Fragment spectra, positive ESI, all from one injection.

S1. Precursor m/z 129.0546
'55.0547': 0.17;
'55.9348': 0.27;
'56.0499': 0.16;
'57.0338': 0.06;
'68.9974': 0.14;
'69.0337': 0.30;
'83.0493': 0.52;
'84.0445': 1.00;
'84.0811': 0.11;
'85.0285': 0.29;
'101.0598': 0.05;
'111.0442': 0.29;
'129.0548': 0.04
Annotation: Precursor loses H2O to 111.0442, CH2O2 to 83.0493, C2H4O2 to 69.0337, C2H2O3 to 55.0547. Fragments with one fitting formula: 111.0442 C6H7O2+, 101.0598 C5H9O2+, 85.0285 C4H5O2+, 84.0445 C4H6NO+, 83.0493 C5H7O+, 69.0337 C4H5O+, 57.0338 C3H5O+, 56.0499 C3H6N+, 55.0547 C4H7+. Retention 1.5 min.

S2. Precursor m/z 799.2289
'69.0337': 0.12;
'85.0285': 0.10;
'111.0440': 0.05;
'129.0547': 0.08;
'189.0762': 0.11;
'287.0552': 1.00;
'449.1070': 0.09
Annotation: Tentatively CC(=O)OC1C(C)OC(OCC2OC(Oc3c(-c4ccc(O)cc4)oc4cc(O)cc(O)c4c3=O)C(OC3OC(CO)C(O)C(O)C3O)C(O)C2O)C(O)C1O or a related isomer (C35H42O21, [M+H]+). Retention 13.7 min.
Annotated peaks: 69.0337: C4H5O+ | 85.0285: C4H5O2+ | 111.0440: C6H7O2+ | 129.0547: C6H9O3+ | 189.0762: C8H13O5+ | 287.0552: C15H11O6+
Candidates for C35H42O21 [M+H]+, with the chance of each: CC(=O)OC1C(C)OC(OCC2OC(Oc3c(-c4ccc(O)cc4)oc4cc(O)cc(O)c4c3=O)C(OC3OC(CO)C(O)C(O)C3O)C(O)C2O)C(O)C1O (8%) | CC(=O)OC1C(C)OC(OC2C(Oc3c(-c4ccc(O)cc4)oc4cc(OC5OC(CO)C(O)C(O)C5O)cc(O)c4c3=O)OC(CO)C(O)C2O)C(O)C1O (in silico) (5%) | something else (87%)

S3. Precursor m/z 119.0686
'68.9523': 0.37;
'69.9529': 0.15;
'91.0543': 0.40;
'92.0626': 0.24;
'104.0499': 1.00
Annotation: Tentative composition C8H8N+. What was isolated is the M+1 isotope of that ion. Retention 6.7 min.

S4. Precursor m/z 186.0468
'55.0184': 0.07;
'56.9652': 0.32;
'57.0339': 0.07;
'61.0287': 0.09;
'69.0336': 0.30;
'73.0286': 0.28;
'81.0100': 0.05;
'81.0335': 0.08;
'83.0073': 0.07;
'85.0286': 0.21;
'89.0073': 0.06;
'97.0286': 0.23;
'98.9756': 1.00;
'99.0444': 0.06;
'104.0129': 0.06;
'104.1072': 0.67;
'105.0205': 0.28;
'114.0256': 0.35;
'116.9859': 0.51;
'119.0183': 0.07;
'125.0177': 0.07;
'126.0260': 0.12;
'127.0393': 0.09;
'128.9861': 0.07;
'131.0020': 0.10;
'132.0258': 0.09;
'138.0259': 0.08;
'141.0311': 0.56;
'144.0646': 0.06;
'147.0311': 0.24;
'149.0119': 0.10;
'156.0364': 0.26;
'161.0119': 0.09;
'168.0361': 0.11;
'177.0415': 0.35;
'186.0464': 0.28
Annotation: Precursor loses H2O to 168.0361, CH2O to 156.0364, C2H4O2 to 126.0260. Retention 1.4 min.

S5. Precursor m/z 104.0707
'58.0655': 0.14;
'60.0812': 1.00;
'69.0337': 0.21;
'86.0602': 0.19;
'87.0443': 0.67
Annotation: [M+H]+ of C4H9NO2; best candidate, uncertain: gamma-Aminobutyric acid, NCCCC(=O)O. Retention 1.3 min.
Annotated peaks: 58.0655: C3H8N+ (loss of CH2O2) | 60.0812: C3H10N+ (loss of CO2) | 69.0337: C4H5O+ (loss of H2O + NH3) | 86.0602: C4H8NO+ (loss of H2O) | 87.0443: C4H7O2+ (loss of NH3)
Candidates for C4H9NO2 [M+H]+, with the chance of each: gamma-Aminobutyric acid, NCCCC(=O)O (58%) | 3-Aminobutanoic acid, CC(N)CC(=O)O (4%) | something else (38%)

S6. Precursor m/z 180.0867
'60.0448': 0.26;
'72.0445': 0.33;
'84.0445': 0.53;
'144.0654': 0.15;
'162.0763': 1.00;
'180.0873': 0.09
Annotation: Tentatively 2-amino-3,4,5,6-tetrahydroxyhexanal, NC(C=O)C(O)C(O)C(O)CO or a related isomer (C6H13NO5, [M+H]+). Class: Organooxygen compounds. Retention 1.2 min.
Annotated peaks: 60.0448: C2H6NO+ | 72.0445: C3H6NO+ | 84.0445: C4H6NO+ (loss of C2H8O4) | 144.0654: C6H10NO3+ (loss of 2 H2O) | 162.0763: C6H12NO4+ (loss of H2O) | 180.0873: C6H14NO5+ precursor
Candidates for C6H13NO5 [M+H]+, with the chance of each: Glucosamine, NC1C(O)OC(CO)C(O)C1O (16%) | 2-amino-3,4,5,6-tetrahydroxyhexanal, NC(C=O)C(O)C(O)C(O)CO (8%) | Kanosamine, NC(C(O)C=O)C(O)C(O)CO (4%) | something else (72%)

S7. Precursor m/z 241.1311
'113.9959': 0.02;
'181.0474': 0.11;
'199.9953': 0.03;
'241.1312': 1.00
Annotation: Ion formula C13H18N2NaO+; adduct and structure open. Another ion of the same compound would help confirm this. Retention 9.0 min.

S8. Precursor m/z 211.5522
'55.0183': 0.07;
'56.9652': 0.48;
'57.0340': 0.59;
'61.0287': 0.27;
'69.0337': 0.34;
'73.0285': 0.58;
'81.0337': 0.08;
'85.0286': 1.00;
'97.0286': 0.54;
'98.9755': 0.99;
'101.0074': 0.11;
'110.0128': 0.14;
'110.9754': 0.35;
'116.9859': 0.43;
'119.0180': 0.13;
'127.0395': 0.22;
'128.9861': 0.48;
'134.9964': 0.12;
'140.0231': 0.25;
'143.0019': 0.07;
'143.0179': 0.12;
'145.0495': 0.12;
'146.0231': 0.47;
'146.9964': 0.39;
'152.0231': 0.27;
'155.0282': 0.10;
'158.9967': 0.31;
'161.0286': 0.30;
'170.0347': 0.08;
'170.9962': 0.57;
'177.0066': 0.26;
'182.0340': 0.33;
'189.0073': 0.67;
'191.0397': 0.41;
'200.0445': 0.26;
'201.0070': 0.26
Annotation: No confident match or formula. Retention 1.6 min.

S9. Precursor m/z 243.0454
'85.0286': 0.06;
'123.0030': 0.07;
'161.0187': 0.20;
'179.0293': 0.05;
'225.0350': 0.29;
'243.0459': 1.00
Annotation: Precursor loses H2O to 225.0350, CH2O2 + H2O to 179.0293. Fragments with one fitting formula: 85.0286 C4H5O2+. Candidate ion formulas, none certain: C8H16ClO4S+, score 0.12. Retention 1.3 min.

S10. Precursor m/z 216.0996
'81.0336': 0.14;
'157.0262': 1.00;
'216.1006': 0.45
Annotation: C11H15NNaO2+; most likely C11H15NO2 as [M+Na]+. No structure assigned. Retention 5.2 min.
Annotated peaks: 81.0336: C5H5O+ | 157.0262: C8H6NaO2+ (loss of C3H9N) | 216.1006: C11H15NNaO2+ precursor

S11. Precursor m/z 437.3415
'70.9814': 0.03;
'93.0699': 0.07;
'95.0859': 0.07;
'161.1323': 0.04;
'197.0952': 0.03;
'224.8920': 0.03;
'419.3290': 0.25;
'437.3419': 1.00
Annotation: Ion formula C30H45O2+; adduct and structure open. This scan alone may not settle the call. Retention 16.9 min.

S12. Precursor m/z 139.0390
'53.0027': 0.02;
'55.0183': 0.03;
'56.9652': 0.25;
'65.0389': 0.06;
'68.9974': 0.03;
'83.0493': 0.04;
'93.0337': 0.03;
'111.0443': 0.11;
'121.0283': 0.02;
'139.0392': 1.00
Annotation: C7H7O3+; most likely C7H6O3 as [M+H]+. No structure assigned. Retention 5.2 min.
Annotated peaks: 53.0027: C3HO+ (loss of C4H6O2) | 55.0183: C3H3O+ (loss of C4H4O2) | 65.0389: C5H5+ (loss of C2H2O3) | 68.9974: C3HO2+ (loss of C4H6O) | 83.0493: C5H7O+ (loss of C2O2) | 93.0337: C6H5O+ (loss of CH2O2) | 111.0443: C6H7O2+ (loss of CO) | 121.0283: C7H5O2+ (loss of H2O) | 139.0392: C7H7O3+ precursor
Candidates for C7H6O3 [M+H]+, with the chance of each: O=c1ccc(O)ccc1O (in silico) (8%) | O=c1ccc(O)cc(O)c1 (in silico) (7%) | something else (85%)

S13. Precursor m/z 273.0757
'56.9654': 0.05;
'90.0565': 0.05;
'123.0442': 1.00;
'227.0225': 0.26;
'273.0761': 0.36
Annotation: Tentative composition C15H13O5+. This scan alone may not settle the call. Retention 7.9 min.
Annotated peaks: 123.0442: C7H7O2+ | 273.0761: C15H13O5+ precursor

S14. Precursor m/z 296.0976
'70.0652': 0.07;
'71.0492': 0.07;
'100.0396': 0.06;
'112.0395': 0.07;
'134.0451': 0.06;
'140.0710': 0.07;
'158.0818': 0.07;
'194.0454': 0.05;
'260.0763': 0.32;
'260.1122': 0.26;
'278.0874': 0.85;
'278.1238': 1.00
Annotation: C10H18NO9+; most likely C10H17NO9 as [M+H]+. No structure assigned. Retention 1.4 min.

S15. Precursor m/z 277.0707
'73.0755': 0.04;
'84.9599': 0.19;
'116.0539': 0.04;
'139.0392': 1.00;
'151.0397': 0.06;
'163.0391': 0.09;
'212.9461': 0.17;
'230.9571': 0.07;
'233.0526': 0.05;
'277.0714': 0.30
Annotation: Possibly a dimer of the ion at 139.0392. Candidate ion formulas, none certain: C14H13O6+, score 0.67. The first would be C14H12O6 as [M+H]+. If C14H13O6+: fragment formulas: 163.0391 C9H7O3+, 151.0397 C8H7O3+, 139.0392 C7H7O3+. Retention 13.1 min.

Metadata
Organism or sample type: Camellia sinensis
Mass spectrometer: Thermo Q-Exactive Focus
Time: 1 years storage
Treatment: Qian-liang tea
Material: dark tea leaves
Factory: Hunan Baishaxi Tea Factory Co. Ltd
Title: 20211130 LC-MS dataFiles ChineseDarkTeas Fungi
Tags: Chinese dark teas, fungi
